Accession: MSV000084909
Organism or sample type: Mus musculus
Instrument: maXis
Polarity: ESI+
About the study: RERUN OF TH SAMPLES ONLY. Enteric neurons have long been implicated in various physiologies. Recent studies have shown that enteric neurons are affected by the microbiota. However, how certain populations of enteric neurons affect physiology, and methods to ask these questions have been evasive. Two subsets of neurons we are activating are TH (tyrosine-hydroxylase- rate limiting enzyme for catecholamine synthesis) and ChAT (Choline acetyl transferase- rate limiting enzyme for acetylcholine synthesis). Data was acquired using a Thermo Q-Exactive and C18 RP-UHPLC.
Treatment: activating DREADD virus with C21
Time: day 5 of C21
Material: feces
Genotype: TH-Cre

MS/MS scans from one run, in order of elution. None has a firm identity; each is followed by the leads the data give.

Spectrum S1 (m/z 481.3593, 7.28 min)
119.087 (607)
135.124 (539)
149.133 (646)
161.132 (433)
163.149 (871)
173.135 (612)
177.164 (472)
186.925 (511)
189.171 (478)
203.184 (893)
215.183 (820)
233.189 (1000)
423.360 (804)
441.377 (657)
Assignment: Likely formula C30H50O3 ([M+Na]+, ion C30H50NaO3+). This scan alone may not settle the call. (p = 0.75).
Fragment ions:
119.087: C9H11+
173.135: C13H17+
203.184: C15H23+
215.183: C16H23+
423.360: C28H48NaO+

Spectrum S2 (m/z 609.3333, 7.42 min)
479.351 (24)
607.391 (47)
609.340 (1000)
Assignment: Composition C34H50NaO8+; not identified further. Another ion of the same compound would help confirm this.

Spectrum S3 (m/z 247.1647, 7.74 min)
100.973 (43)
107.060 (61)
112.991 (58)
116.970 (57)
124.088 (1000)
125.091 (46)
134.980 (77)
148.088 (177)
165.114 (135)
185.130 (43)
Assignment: Ion formula probably C12H19N6+. (p = 0.74).
Fragment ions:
107.060: C6H7N2+
124.088: C6H10N3+
148.088: C8H10N3+
165.114: C8H13N4+

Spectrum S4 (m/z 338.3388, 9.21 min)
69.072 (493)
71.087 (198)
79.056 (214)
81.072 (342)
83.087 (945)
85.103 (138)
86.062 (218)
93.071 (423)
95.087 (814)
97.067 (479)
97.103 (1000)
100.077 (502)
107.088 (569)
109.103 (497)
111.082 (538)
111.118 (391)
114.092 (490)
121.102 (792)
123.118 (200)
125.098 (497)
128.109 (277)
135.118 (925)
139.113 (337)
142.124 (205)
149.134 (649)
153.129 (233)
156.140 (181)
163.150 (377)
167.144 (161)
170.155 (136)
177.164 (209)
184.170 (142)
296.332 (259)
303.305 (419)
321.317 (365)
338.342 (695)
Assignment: Likely formula C22H43NO ([M+H]+, ion C22H44NO+). (p = 0.97).
Fragment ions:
69.072: C5H9+
71.087: C5H11+
79.056: C6H7+
81.072: C6H9+
83.087: C6H11+
85.103: C6H13+
86.062: C4H8NO+
93.071: C7H9+
95.087: C7H11+
97.067: C6H9O+
97.103: C7H13+
100.077: C5H10NO+
107.088: C8H11+
109.103: C8H13+
111.082: C7H11O+
111.118: C8H15+
114.092: C6H12NO+
121.102: C9H13+
123.118: C9H15+
125.098: C8H13O+
128.109: C7H14NO+
135.118: C10H15+
139.113: C9H15O+
142.124: C8H16NO+
149.134: C11H17+
153.129: C10H17O+
156.140: C9H18NO+
163.150: C12H19+
167.144: C11H19O+
170.155: C10H20NO+
177.164: C13H21+
184.170: C11H22NO+
296.332: C20H42N+
303.305: C22H39+
321.317: C22H41O+
338.342: C22H44NO+ precursor

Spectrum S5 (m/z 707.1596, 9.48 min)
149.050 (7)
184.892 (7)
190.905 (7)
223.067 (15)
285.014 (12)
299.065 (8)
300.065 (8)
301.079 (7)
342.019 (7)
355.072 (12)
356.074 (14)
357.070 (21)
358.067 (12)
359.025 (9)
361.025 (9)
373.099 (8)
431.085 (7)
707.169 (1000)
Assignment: Reads as siloxane background ion. This scan alone may not settle the call. (p = 0.89)

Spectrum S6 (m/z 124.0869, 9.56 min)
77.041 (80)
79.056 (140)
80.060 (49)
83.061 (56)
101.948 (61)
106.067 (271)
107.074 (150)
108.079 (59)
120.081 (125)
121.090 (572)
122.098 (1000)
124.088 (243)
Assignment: Ion formula probably C6H10N3+. The call may need more than this one scan. Some main peaks are unassigned, so the spectrum may be mixed.

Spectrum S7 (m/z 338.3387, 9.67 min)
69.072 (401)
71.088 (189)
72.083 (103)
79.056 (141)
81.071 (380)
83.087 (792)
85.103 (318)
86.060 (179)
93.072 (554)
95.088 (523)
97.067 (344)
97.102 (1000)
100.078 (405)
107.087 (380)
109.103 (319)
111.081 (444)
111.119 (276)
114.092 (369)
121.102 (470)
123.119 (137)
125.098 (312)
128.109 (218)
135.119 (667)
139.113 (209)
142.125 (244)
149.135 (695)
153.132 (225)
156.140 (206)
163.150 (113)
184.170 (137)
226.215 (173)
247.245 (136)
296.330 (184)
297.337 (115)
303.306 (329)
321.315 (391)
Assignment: Likely formula C22H43NO ([M+H]+, ion C22H44NO+). Likely class: Fatty Acyls. (p = 0.96).
Fragment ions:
69.072: C5H9+
72.083: C4H10N+
79.056: C6H7+
81.071: C6H9+
83.087: C6H11+
85.103: C6H13+
86.060: C4H8NO+
93.072: C7H9+
95.088: C7H11+
97.067: C6H9O+
97.102: C7H13+
100.078: C5H10NO+
107.087: C8H11+
109.103: C8H13+
111.081: C7H11O+
111.119: C8H15+
114.092: C6H12NO+
121.102: C9H13+
123.119: C9H15+
125.098: C8H13O+
128.109: C7H14NO+
135.119: C10H15+
139.113: C9H15O+
142.125: C8H16NO+
149.135: C11H17+
156.140: C9H18NO+
163.150: C12H19+
184.170: C11H22NO+
303.306: C22H39+
321.315: C22H41O+

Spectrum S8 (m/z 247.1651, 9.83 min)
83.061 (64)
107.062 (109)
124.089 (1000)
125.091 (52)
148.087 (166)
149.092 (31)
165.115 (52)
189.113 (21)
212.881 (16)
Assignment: Ion formula probably C12H19N6+. (p = 0.74).
Fragment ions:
83.061: C4H7N2+
107.062: C6H7N2+
124.089: C6H10N3+
148.087: C8H10N3+
165.115: C8H13N4+

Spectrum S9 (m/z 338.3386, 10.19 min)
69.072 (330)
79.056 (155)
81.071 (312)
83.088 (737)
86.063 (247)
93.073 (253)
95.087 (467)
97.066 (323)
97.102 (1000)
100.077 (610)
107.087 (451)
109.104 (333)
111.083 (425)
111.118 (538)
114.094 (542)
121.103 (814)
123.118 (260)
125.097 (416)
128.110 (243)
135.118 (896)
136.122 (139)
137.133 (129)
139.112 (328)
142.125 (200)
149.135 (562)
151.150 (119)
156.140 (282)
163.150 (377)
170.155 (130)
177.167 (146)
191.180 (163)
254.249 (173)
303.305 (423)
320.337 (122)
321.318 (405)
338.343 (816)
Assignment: Ion formula probably C22H44NO+. (p = 0.80).
Fragment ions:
69.072: C5H9+
79.056: C6H7+
81.071: C6H9+
83.088: C6H11+
95.087: C7H11+
97.066: C6H9O+
97.102: C7H13+
100.077: C5H10NO+
107.087: C8H11+
111.083: C7H11O+
111.118: C8H15+
114.094: C6H12NO+
121.103: C9H13+
123.118: C9H15+
125.097: C8H13O+
128.110: C7H14NO+
135.118: C10H15+
137.133: C10H17+
139.112: C9H15O+
142.125: C8H16NO+
149.135: C11H17+
151.150: C11H19+
156.140: C9H18NO+
163.150: C12H19+
170.155: C10H20NO+
177.167: C13H21+
254.249: C16H32NO+
303.305: C22H39+
320.337: C22H42N+
321.318: C22H41O+
338.343: C22H44NO+ precursor

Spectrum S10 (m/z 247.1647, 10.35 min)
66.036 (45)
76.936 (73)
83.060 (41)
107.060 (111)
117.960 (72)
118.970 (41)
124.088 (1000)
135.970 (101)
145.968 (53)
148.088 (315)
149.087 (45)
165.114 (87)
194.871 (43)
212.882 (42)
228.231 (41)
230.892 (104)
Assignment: Ion formula probably C12H19N6+. (p = 0.74).
Fragment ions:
66.036: C4H4N+
83.060: C4H7N2+
107.060: C6H7N2+
124.088: C6H10N3+
148.088: C8H10N3+
165.114: C8H13N4+

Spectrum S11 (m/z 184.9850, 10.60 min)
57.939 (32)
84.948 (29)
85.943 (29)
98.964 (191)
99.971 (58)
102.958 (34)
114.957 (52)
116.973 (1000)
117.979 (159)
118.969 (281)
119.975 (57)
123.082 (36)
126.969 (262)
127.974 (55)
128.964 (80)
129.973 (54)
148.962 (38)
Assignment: Reads as inorganic or metal-containing ion. (p = 0.80)

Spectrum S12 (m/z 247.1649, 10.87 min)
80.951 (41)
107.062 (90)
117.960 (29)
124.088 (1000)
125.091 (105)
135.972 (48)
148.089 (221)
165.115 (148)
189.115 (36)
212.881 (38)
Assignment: Ion formula probably C12H19N6+. (p = 0.74).
Fragment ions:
107.062: C6H7N2+
124.088: C6H10N3+
148.089: C8H10N3+
165.115: C8H13N4+

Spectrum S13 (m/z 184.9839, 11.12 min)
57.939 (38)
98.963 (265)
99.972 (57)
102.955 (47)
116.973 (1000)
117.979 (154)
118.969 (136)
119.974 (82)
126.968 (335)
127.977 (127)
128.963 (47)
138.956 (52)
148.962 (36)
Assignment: Reads as inorganic or metal-containing ion. (p = 0.80)

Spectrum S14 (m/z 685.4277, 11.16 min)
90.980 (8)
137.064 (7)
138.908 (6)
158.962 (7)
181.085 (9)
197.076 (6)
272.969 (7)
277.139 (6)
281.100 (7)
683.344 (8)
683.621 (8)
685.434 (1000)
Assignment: Ion formula probably C42H63NaO4P+. Another ion of the same compound would help confirm this.

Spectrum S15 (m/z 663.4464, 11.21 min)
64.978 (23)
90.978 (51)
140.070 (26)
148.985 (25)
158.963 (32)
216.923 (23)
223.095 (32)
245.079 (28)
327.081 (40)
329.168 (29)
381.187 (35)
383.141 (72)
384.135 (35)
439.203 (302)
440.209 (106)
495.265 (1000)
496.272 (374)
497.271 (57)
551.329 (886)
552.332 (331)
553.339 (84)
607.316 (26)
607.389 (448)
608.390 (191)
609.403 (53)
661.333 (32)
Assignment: [M+H]+ of C42H63O4P, probably Tris(2,4-di-tert-butylphenyl)phosphate, CC(C)(C)c1ccc(OP(=O)(Oc2ccc(C(C)(C)C)cc2C(C)(C)C)Oc2ccc(C(C)(C)C)cc2C(C)(C)C)c(C(C)(C)C)c1. Likely class: Organic phosphoric acids and derivatives. (p = 0.84).
Structure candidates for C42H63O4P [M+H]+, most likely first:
Tris(2,4-di-tert-butylphenyl)phosphate, CC(C)(C)c1ccc(OP(=O)(Oc2ccc(C(C)(C)C)cc2C(C)(C)C)Oc2ccc(C(C)(C)C)cc2C(C)(C)C)c(C(C)(C)C)c1 0.84
none of these 0.16
Fragment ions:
383.141: C22H24O4P+
439.203: C26H32O4P+
495.265: C30H40O4P+
551.329: C34H48O4P+

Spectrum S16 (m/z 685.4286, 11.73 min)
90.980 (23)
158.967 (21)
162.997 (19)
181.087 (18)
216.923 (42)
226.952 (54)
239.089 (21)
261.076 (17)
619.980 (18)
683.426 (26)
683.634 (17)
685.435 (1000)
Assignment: Reads as siloxane background ion. This scan alone may not settle the call. (p = 0.92)
